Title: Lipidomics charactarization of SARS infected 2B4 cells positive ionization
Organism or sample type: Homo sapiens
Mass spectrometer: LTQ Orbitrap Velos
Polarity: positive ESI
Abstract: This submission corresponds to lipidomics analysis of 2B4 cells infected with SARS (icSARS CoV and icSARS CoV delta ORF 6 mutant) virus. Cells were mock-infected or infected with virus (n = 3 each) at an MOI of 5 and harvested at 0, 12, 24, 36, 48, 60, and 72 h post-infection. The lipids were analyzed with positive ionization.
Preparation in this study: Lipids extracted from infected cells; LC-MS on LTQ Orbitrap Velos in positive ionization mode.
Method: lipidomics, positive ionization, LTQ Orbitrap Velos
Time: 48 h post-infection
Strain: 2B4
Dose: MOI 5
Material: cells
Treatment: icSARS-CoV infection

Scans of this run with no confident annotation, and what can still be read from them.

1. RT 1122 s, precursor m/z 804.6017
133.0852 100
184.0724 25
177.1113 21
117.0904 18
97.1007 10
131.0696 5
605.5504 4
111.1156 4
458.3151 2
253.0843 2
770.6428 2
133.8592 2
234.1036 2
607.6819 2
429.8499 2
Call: Ion C40H86NO14+, likely [M+NH4]+ of C40H82O14; structure open. (p = 0.85).
Possible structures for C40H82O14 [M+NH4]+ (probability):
CCCCCCCCCCCCCCOCCOCCOCCOCCOCCOCCOCCOCCOCCOCCOCCOCCOCCO 0.51
something else 0.49
Peak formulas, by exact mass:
97.1007 C7H13+
117.0904 C6H13O2+
131.0696 C6H11O3+
133.0852 C6H13O3+
177.1113 C8H17O4+
184.0724 C9H12O4+•

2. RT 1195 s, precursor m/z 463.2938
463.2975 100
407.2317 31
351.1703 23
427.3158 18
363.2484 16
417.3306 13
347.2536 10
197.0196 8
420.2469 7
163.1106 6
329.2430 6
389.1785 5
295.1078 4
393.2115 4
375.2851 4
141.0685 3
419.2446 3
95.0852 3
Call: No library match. No confident formula. Losses from the precursor: C4H8 to 407.2317. Fragments with one fitting formula: 141.0685 C11H9+, 95.0852 C7H11+.

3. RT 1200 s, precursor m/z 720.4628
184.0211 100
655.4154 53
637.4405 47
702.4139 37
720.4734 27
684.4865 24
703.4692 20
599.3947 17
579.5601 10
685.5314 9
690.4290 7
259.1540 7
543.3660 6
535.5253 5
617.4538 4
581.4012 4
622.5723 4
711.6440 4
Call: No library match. Ranked ion formulas (unconfirmed): C40H66NO10+ (52% of fragment height). Losses from the precursor: HCl to 684.4865.

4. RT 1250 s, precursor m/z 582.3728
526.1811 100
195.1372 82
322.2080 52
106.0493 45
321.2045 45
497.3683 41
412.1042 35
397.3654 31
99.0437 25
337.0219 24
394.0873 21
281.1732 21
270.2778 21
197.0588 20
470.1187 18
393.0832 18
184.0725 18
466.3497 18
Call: The ion is C28H57NO9P+.

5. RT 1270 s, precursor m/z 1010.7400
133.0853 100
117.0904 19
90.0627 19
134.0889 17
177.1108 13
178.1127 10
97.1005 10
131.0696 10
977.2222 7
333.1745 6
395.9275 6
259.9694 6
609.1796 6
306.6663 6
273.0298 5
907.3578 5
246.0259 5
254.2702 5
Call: Ion C50H106NO18+, likely [M+NH4]+ of C50H102O18; structure open. What was isolated is the M+2 isotope of that ion. (p = 0.78)

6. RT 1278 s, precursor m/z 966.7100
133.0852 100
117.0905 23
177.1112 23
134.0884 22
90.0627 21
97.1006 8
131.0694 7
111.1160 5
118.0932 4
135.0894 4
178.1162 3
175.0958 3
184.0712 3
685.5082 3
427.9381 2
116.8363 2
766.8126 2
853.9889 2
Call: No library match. No confident formula. Fragments with one fitting formula: 133.0852 C6H13O3+, 117.0905 C6H13O2+, 111.1160 C8H15+, 97.1006 C7H13+.

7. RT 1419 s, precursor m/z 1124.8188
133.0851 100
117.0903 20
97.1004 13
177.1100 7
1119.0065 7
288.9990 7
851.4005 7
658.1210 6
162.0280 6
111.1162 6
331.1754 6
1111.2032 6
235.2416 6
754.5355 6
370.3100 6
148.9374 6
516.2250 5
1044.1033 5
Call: Tentative composition C56H118NO20+. (p = 0.66).
Possible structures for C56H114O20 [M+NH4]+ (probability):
CCCCCCCCCCCCCCCCCCOCCOCCOCCOCCOCCOCCOCCOCCOCCOCCOCCOCCOCCOCCOCCOCCOCCOCCOCCO 0.45
something else 0.55
Peak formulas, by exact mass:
97.1004 C7H13+
111.1162 C8H15+
117.0903 C6H13O2+
133.0851 C6H13O3+
235.2416 C17H31+
370.3100 C25H40NO+
516.2250 C20H38NO14+

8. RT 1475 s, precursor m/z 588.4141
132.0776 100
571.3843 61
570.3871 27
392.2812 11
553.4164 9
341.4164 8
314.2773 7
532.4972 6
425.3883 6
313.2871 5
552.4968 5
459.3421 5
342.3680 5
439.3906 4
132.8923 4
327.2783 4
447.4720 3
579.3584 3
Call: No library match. Ranked ion formulas (unconfirmed): C33H60NNaO4P+ (52% of fragment height); C37H54N3O3+ (52% of fragment height). The first would be C33H60NO4P as [M+Na]+. Assuming C33H60NNaO4P+: fragment formulas: 571.3843 C33H57NaO4P+, 313.2871 C23H37+, 132.0776 C7H11NNa+.

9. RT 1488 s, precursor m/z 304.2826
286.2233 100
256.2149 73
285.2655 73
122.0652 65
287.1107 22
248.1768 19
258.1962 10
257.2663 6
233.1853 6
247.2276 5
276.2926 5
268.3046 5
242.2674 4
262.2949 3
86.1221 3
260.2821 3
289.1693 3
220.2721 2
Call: Tentative composition C17H38NO3+. Some main peaks are unassigned, so the spectrum may be mixed.

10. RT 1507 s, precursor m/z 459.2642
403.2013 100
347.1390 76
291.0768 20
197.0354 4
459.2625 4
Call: Tentative composition C27H40O4P+. (p = 0.54).
Peak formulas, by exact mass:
291.0768 C15H16O4P+
347.1390 C19H24O4P+
403.2013 C23H32O4P+ loss of C4H8
459.2625 precursor

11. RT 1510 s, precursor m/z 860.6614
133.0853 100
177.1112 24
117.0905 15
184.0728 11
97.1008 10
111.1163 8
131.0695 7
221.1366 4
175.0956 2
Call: Tentatively CCCCCCCCCCCCCCCCCCOCCOCCOCCOCCOCCOCCOCCOCCOCCOCCOCCOCCOCCO or a related isomer (C44H90O14, [M+NH4]+). (p = 0.54).
Possible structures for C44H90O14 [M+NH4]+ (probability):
CCCCCCCCCCCCCCCCCCOCCOCCOCCOCCOCCOCCOCCOCCOCCOCCOCCOCCOCCO 0.54
something else 0.46
Peak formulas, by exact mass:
97.1008 C7H13+
111.1163 C8H15+
117.0905 C6H13O2+
131.0695 C6H11O3+
133.0853 C6H13O3+
177.1112 C8H17O4+
184.0728 C9H12O4+•
221.1366 C10H21O5+

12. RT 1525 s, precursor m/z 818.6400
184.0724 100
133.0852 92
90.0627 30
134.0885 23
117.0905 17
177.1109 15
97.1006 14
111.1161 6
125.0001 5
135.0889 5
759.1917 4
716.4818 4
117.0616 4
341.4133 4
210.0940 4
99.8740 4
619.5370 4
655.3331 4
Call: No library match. No confident formula. Fragments with one fitting formula: 133.0852 C6H13O3+, 117.0905 C6H13O2+, 111.1161 C8H15+, 97.1006 C7H13+.

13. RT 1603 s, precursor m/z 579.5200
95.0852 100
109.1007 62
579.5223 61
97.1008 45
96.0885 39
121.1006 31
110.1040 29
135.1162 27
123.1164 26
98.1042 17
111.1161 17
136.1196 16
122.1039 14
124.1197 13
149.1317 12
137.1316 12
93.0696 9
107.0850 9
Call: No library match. No confident formula. Fragments with one fitting formula: 149.1317 C11H17+, 137.1316 C10H17+, 135.1162 C10H15+, 123.1164 C9H15+, 121.1006 C9H13+, 111.1161 C8H15+, 109.1007 C8H13+, 107.0850 C8H11+, 97.1008 C7H13+, 95.0852 C7H11+, 93.0696 C7H9+.

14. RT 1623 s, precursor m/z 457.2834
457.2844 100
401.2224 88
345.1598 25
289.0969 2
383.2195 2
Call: Ion C28H42O3P+, likely [M+H]+ of C28H41O3P; structure open. (p = 0.71).
Possible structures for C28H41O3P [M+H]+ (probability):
CC(C)(C)c1cc(C(C)(C)C)c2op(O)oc3c(C(C)(C)C)cc(C(C)(C)C)cc3c2c1 0.27
something else 0.73
Peak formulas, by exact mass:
345.1598 C20H26O3P+
401.2224 C24H34O3P+ loss of C4H8
457.2844 precursor

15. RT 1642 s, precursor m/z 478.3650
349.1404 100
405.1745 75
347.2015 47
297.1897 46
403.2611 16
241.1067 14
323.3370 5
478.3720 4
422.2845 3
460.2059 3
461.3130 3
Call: The ion is C32H48NO2+. This scan alone may not settle the call. Some main peaks are unassigned, so the spectrum may be mixed.

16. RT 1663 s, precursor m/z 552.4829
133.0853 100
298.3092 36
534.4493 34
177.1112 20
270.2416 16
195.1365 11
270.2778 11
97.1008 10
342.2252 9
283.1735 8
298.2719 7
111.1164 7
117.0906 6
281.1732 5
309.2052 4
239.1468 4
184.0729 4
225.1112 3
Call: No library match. No confident formula. Fragments with one fitting formula: 133.0853 C6H13O3+, 117.0906 C6H13O2+, 111.1164 C8H15+, 97.1008 C7H13+.

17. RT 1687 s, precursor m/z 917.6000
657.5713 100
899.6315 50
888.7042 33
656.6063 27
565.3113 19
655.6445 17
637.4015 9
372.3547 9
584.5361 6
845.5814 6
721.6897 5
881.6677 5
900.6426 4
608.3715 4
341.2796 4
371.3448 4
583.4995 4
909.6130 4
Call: A weak lead: PI 40:4, C49H87O13P, [M+H]+. What was isolated is the M+2 isotope of that ion. (p = 0.56)

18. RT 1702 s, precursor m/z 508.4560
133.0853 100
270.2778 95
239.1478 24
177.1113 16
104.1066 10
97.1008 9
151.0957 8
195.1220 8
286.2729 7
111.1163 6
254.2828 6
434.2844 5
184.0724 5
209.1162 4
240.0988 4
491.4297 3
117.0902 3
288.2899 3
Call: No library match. No confident formula. Fragments with one fitting formula: 133.0853 C6H13O3+, 111.1163 C8H15+, 104.1066 C5H14NO+, 97.1008 C7H13+.

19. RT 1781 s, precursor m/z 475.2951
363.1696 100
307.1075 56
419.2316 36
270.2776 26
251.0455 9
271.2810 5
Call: Ion C28H44O4P+, likely [M+H]+ of C28H43O4P; structure open. (p = 0.87).
Possible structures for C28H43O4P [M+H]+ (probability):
bis(2,4-ditert-butylphenyl) hydrogen phosphate, CC(C)(C)c1ccc(OP(=O)(O)Oc2ccc(C(C)(C)C)cc2C(C)(C)C)c(C(C)(C)C)c1 0.35
bis(3,5-ditert-butyl-4-hydroxyphenyl)phosphinic acid, CC(C)(C)c1cc(P(=O)(O)c2cc(C(C)(C)C)c(O)c(C(C)(C)C)c2)cc(C(C)(C)C)c1O 0.06
CC(C)(C)c1cc(-c2cc(C(C)(C)C)cc(C(C)(C)C)c2OP(O)O)c(O)c(C(C)(C)C)c1 0.05
bis(3,5-ditert-butylphenyl) hydrogen phosphate, CC(C)(C)c1cc(OP(=O)(O)Oc2cc(C(C)(C)C)cc(C(C)(C)C)c2)cc(C(C)(C)C)c1 0.05
CC(C)(C)c1cc(OPOc2cc(C(C)(C)C)c(O)c(C(C)(C)C)c2)cc(C(C)(C)C)c1O (in silico) 0.04
something else 0.45
Peak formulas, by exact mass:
251.0455 C12H12O4P+
307.1075 C16H20O4P+
363.1696 C20H28O4P+
419.2316 C24H36O4P+ loss of C4H8

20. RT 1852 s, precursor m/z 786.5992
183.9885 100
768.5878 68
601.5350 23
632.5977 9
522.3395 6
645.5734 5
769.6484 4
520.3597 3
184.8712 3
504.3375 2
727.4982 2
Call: Tentative composition C44H85NO8P+. This scan alone may not settle the call.

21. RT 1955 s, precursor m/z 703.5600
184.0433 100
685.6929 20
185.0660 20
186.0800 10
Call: Tentative composition C39H78N2O6P+. What was isolated is the M+2 isotope of that ion. (p = 0.52)

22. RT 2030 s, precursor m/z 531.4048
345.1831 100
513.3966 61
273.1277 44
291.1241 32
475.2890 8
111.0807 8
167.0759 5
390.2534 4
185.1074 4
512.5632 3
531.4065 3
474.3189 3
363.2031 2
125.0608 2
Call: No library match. Ranked ion formulas (unconfirmed): C32H56N2O2P+ (62% of fragment height). Losses from the precursor: H2O to 513.3966.

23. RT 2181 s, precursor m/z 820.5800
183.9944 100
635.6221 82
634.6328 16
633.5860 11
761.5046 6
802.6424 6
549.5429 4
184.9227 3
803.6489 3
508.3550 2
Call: Tentative composition C47H83NO8P+.

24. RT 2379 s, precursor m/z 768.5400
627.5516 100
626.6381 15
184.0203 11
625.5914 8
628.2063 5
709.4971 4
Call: Tentative composition C43H77NO8P+. What was isolated is the M+2 isotope of that ion.

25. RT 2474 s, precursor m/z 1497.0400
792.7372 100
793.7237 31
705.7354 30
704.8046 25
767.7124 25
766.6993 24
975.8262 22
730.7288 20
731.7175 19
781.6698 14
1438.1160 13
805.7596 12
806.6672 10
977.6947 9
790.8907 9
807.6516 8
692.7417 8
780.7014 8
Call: Tentative composition C83H152NO17P2+. This scan alone may not settle the call. Some main peaks are unassigned, so the spectrum may be mixed.
